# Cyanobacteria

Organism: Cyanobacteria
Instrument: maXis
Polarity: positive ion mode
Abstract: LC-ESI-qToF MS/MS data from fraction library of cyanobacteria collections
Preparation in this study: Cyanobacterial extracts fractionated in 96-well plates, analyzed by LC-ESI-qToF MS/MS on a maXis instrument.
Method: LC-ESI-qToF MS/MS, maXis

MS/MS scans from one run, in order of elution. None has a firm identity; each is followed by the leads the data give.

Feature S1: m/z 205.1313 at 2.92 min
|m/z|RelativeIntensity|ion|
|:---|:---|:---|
|134.092|4|C7H13NNa+|
|149.092|4|C8H14NaO+|
|150.005|5||
|162.973|4||
|174.097|4||
|178.121|46|C9H17NNaO+|
|179.122|11||
|188.050|4||
|196.131|6||
|205.132|100|C10H18N2NaO+ precursor|
Assignment: Tentative composition C10H18N2NaO+. This scan alone may not settle the call. Confidence 0.82.

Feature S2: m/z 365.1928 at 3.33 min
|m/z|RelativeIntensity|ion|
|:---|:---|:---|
|207.100|100||
|208.105|14||
|301.138|15||
|317.136|13||
|319.153|58|C16H24NaO5+|
|327.183|14|C17H27O6+|
|363.140|17||
|363.175|18||
|363.258|13||
|365.193|45|C18H30NaO6+ precursor|
Assignment: Likely formula C18H30O6 ([M+Na]+, ion C18H30NaO6+). This scan alone may not settle the call. Confidence 0.79.

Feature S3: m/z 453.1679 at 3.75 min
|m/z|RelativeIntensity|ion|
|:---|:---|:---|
|197.055|7||
|239.161|100|C14H23O3+|
|240.167|10||
|310.909|7||
|338.982|7||
|393.212|8||
|422.226|7||
|437.206|7||
|451.232|14||
|453.165|55|C24H30KO6+ precursor|
Assignment: Tentative composition C24H30KO6+. Another ion of the same compound would help confirm this. Confidence 0.52.

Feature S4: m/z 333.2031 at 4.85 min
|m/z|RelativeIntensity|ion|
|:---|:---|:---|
|133.062|13|C7H10NaO+|
|195.099|12|C9H16NaO3+|
|205.121|17||
|206.127|14||
|207.100|65||
|246.160|100||
|275.198|13||
|287.163|30|C16H24NaO3+|
|331.186|15||
|333.204|86|C18H30NaO4+ precursor|
Assignment: Tentative composition C18H30NaO4+. This scan alone may not settle the call. Confidence 0.75.

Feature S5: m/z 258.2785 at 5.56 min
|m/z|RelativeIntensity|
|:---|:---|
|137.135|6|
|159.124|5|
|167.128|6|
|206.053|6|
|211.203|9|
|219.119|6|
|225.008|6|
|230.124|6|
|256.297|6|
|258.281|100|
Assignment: Tentative composition C16H36NO+. This scan alone may not settle the call.

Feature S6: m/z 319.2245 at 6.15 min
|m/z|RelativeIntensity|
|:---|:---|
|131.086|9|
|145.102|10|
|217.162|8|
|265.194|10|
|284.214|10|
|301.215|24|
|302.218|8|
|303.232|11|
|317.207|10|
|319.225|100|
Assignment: Tentative composition C20H31O3+. This scan alone may not settle the call.

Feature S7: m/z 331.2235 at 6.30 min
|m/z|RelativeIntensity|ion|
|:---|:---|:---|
|156.006|3||
|165.050|5|C4H9N2O5+|
|166.095|4||
|179.073|3||
|194.129|4||
|207.100|5|C7H15N2O5+|
|221.114|6|C8H17N2O5+|
|247.136|6||
|329.244|4||
|331.225|100|C16H31N2O5+ precursor|
Assignment: Tentative composition C16H31N2O5+. This spectrum alone may not be enough to confirm it. Confidence 0.63.

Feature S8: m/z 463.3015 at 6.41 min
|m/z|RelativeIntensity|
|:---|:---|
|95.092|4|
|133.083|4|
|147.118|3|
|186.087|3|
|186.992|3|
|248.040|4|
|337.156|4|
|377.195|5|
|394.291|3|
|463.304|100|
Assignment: Tentative composition C25H44NaO6+. Another ion of the same compound would help confirm this.

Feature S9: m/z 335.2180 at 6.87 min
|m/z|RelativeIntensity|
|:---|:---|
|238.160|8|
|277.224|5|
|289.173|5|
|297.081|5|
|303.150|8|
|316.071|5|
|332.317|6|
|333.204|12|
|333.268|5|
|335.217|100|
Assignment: Tentative composition C18H32NaO4+. Another ion of the same compound would help confirm this.

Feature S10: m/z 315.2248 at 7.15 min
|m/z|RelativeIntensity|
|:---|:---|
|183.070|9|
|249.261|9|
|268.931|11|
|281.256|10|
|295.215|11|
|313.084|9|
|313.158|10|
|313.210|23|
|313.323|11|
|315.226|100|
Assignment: Tentative composition C14H32N2NaO4+. Another ion of the same compound would help confirm this.

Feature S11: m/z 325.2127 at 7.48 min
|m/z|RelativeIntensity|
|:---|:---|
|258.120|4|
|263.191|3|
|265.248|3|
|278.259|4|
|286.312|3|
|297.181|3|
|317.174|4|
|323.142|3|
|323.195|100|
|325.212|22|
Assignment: Tentative composition C20H30NaO2+. Another ion of the same compound would help confirm this.

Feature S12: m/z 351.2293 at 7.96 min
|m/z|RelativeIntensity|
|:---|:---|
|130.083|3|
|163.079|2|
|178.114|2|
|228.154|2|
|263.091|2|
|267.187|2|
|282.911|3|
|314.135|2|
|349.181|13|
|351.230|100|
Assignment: Composition C22H32NaO2+; not identified further. Another ion of the same compound would help confirm this.

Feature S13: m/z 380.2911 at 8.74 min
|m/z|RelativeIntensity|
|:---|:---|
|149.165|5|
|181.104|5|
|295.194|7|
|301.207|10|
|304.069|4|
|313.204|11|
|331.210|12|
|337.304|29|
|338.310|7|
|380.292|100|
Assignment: Tentative composition C24H39NNaO+. Another ion of the same compound would help confirm this.

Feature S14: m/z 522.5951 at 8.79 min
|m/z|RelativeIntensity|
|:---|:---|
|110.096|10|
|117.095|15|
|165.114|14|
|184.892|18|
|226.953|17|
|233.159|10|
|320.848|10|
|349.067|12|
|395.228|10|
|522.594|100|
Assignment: Tentative composition C36H76N+. This scan alone may not settle the call.

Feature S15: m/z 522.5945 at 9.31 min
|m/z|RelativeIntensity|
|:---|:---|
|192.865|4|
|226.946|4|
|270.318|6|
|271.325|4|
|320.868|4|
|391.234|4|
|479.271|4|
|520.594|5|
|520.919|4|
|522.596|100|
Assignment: Tentative composition C36H76N+. This scan alone may not settle the call.

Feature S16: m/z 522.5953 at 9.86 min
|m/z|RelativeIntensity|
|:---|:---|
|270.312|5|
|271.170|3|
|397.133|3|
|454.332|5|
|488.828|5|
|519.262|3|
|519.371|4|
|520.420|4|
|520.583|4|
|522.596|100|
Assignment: Tentative composition C36H76N+. This scan alone may not settle the call.

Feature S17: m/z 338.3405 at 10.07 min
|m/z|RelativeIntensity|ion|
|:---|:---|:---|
|97.100|9|C7H13+|
|185.176|9||
|191.176|8||
|207.215|8||
|270.980|8||
|282.277|9|C18H36NO+|
|303.302|21|C22H39+|
|321.313|24|C22H41O+|
|322.313|11|C21H40NO+|
|338.341|100|C22H44NO+ precursor|
Assignment: Probably FA 22:1 amide, C22H43NO, as [M+H]+. Confidence 0.89.

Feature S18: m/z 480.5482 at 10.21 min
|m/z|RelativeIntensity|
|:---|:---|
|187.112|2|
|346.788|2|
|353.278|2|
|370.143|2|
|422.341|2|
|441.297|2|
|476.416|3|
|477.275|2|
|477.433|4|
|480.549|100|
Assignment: Tentative composition C33H70N+. This scan alone may not settle the call.

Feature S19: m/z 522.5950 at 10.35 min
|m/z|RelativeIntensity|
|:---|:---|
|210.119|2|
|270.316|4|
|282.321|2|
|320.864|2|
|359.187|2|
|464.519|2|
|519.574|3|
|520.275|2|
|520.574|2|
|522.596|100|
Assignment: Tentative composition C36H76N+. This scan alone may not settle the call.

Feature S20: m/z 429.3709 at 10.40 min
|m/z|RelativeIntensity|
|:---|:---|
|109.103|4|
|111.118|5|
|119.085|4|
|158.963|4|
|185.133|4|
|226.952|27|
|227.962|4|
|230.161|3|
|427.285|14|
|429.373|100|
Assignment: Tentative composition C29H49O2+. This scan alone may not settle the call.

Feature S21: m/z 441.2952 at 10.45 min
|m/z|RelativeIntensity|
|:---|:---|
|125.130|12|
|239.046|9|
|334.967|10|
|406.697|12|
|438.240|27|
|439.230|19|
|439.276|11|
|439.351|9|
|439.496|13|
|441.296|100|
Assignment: Tentative composition C26H42NaO4+. This scan alone may not settle the call.

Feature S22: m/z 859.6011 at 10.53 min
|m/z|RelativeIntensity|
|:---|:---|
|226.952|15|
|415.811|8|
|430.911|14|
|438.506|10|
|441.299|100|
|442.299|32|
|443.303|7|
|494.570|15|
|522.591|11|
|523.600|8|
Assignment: Composition C52H84NaO8+; not identified further. This scan alone may not settle the call. Confidence 0.95.
Chance of each structure for C26H42O4 [2M+Na]+: 30% Diisononyl phthalate, CC(C)CCCCCCOC(=O)c1ccccc1C(=O)OCCCCCCC(C)C; 10% Bis(3,5,5-trimethylhexyl) phthalate, CC(CCOC(=O)c1ccccc1C(=O)OCCC(C)CC(C)(C)C)CC(C)(C)C; 9% Dinonyl phthalate, CCCCCCCCCOC(=O)c1ccccc1C(=O)OCCCCCCCCC; 7% bis(2,4-dimethylheptyl) benzene-1,2-dicarboxylate, CCCC(C)CC(C)COC(=O)c1ccccc1C(=O)OCC(C)CC(C)CCC; 3% bis(2,6-dimethylheptyl) benzene-1,2-dicarboxylate, CC(C)CCCC(C)COC(=O)c1ccccc1C(=O)OCC(C)CCCC(C)C; 41% none of these

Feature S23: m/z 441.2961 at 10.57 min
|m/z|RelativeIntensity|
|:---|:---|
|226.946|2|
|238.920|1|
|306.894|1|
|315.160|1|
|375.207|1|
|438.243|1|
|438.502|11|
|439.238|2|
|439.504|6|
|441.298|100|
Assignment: Tentative composition C26H42NaO4+. This scan alone may not settle the call.

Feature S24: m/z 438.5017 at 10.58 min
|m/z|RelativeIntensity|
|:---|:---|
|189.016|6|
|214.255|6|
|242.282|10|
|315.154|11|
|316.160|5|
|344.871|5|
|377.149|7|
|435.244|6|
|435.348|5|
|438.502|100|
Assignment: Tentative composition C30H64N+. This scan alone may not settle the call.

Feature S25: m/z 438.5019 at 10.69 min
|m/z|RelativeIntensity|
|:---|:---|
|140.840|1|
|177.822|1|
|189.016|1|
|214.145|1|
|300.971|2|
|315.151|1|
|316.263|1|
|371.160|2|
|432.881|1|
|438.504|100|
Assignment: Tentative composition C30H64N+. This scan alone may not settle the call.

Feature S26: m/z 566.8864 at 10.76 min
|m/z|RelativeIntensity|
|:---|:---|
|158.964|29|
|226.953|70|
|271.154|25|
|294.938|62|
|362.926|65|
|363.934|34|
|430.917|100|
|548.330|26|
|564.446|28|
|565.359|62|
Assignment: Likely inorganic or metal-containing ion. This scan alone may not settle the call. Confidence 0.68.

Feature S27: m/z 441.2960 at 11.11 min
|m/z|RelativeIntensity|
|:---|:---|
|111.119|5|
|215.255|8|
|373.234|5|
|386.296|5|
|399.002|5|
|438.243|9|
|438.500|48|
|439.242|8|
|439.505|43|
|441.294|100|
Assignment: Tentative composition C26H42NaO4+. This scan alone may not settle the call.

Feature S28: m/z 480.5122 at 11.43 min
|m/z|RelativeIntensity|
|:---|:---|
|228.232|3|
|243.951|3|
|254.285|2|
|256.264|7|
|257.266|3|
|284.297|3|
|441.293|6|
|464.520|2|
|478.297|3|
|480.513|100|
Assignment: Tentative composition C32H66NO+. This scan alone may not settle the call.

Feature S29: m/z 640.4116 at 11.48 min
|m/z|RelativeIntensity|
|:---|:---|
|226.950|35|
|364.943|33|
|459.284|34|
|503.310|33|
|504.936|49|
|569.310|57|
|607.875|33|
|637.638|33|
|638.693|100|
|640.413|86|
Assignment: Tentative composition C33H60NaO10+. What was isolated is the M+1 isotope of that ion.

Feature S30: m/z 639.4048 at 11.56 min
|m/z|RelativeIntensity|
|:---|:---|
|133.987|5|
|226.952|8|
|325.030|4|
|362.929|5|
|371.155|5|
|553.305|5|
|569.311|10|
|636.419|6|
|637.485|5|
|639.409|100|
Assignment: Tentative composition C33H60NaO10+. This scan alone may not settle the call.

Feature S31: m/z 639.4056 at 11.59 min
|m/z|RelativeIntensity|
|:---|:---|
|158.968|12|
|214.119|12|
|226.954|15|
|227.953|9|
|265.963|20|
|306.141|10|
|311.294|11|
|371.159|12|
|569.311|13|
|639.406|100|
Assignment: Tentative composition C33H60NaO10+. This scan alone may not settle the call.

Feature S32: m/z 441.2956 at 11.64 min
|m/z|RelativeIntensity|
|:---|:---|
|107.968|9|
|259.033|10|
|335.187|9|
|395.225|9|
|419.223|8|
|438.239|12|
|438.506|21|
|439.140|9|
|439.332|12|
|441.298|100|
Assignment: Tentative composition C26H42NaO4+. This scan alone may not settle the call.

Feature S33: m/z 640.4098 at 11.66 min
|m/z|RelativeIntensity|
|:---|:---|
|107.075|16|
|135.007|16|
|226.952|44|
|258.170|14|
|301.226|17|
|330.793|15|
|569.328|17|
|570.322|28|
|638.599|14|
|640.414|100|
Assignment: Tentative composition C33H60NaO10+. What was isolated is the M+1 isotope of that ion.

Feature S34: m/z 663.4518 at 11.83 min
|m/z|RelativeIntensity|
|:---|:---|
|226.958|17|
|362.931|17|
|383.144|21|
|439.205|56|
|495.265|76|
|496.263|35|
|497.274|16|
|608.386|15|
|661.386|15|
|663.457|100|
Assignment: Composition C42H64O4P+; not identified further.
